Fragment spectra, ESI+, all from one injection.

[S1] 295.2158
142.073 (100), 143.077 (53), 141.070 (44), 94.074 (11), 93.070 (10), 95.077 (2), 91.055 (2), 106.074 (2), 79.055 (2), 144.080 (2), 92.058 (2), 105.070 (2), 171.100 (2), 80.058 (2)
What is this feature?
By mass alone: 141.070 C11H9+, 93.070 C7H9+. RT 6.6 min.

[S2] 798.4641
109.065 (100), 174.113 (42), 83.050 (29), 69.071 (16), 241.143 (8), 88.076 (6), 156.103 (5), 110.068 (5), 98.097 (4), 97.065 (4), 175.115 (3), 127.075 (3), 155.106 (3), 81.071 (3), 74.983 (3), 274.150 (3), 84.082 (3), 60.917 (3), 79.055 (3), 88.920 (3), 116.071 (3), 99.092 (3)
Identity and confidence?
[M+H]+ of C41H67NO14; a weak lead is CCC(=O)OC1CC(=O)OC(C)CC=CC=CC(O)C(C)CC(CC=O)C(OC2OC(C)C(OC3CC(C)(O)C(OC(=O)CC)C(C)O3)C(N(C)C)C2O)C1C or something close to it. RT 6.5 min.
Peak formulas, by exact mass: m/z 69.071 C5H9+; m/z 83.050 C5H7O+; m/z 88.076 C4H10NO+; m/z 98.097 C6H12N+; m/z 109.065 C7H9O+; m/z 156.103 C8H14NO2+; m/z 174.113 C8H16NO3+; m/z 241.143 C13H21O4+

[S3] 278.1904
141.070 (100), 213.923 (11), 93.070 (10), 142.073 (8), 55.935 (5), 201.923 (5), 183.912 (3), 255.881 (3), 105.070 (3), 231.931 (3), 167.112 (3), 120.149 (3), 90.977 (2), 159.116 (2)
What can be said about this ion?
Ion formula probably C20H24N+. This ion alone may not settle the call. RT 6.5 min.
Peak formulas, by exact mass: m/z 93.070 C7H9+; m/z 141.070 C11H9+

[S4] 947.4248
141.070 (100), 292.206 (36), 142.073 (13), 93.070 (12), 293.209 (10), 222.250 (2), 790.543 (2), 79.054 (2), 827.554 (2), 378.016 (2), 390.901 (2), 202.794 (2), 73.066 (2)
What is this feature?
By mass alone: 141.070 C11H9+, 93.070 C7H9+. RT 6.6 min.

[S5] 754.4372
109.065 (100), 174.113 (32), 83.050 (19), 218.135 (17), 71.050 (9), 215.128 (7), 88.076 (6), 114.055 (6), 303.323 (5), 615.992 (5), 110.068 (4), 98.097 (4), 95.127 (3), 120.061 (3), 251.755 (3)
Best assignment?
Likely formula C39H63NO13 ([M+H]+, ion C39H64NO13+). RT 6.7 min.
Possible structures (probability): Leucomycin A5, CCCC(=O)OC1C(C)OC(OC2C(C)OC(OC3C(CC=O)CC(C)C(O)C=CC=CCC(C)OC(=O)CC(O)C3OC)C(O)C2N(C)C)CC1(C)O as [M+H-H2O]+ (0.07); CCCC(=O)OC1C(C)OC(OC2C(C)OC(OC3C(CC=O)CC(C)=CC=CC=CCC(C)OC(=O)CC(O)C3OC)C(O)C2N(C)C)CC1(C)O as [M+H]+ (in silico) (0.05); not listed (0.88)
Peak formulas, by exact mass: m/z 71.050 C4H7O+; m/z 83.050 C5H7O+; m/z 88.076 C4H10NO+; m/z 98.097 C6H12N+; m/z 109.065 C7H9O+; m/z 114.055 C5H8NO2+; m/z 174.113 C8H16NO3+; m/z 215.128 C11H19O4+

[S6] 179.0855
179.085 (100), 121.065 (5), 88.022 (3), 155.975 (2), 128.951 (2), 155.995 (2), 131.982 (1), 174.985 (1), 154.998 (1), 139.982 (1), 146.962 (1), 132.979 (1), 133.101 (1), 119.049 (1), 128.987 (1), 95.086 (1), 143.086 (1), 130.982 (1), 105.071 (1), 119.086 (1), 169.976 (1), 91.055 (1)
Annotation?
Ion formula probably C14H11+. May be an in-source fragment. RT 6.6 min.

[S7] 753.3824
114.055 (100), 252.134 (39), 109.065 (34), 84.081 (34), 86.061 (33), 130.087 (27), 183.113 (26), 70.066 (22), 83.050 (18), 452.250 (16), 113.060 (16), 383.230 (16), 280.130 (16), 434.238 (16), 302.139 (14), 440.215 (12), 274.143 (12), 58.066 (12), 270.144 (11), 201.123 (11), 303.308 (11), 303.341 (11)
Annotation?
By mass alone: 130.087 C6H12NO2+, 114.055 C5H8NO2+, 113.060 C6H9O2+, 109.065 C7H9O+, 86.061 C4H8NO+, 84.081 C5H10N+, 83.050 C5H7O+. Possible markers: 84.081 (lysine or pipecolate immonium). RT 6.5 min.

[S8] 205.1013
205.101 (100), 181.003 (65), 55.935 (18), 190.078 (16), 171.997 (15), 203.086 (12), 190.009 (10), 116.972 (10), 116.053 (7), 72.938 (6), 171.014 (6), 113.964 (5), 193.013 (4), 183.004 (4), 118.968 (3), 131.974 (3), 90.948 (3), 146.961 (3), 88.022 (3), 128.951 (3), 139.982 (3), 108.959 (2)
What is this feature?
Composition C16H13+; not identified further. This scan alone may not settle the call. RT 6.7 min.

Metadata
MS platform: Q Exactive HF
Preparation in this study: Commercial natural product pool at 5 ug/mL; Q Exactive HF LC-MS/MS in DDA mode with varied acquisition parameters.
Method: DDA, isolation window setting 3
Dose: 5 ug/mL
Material: commercial natural products pool
Study: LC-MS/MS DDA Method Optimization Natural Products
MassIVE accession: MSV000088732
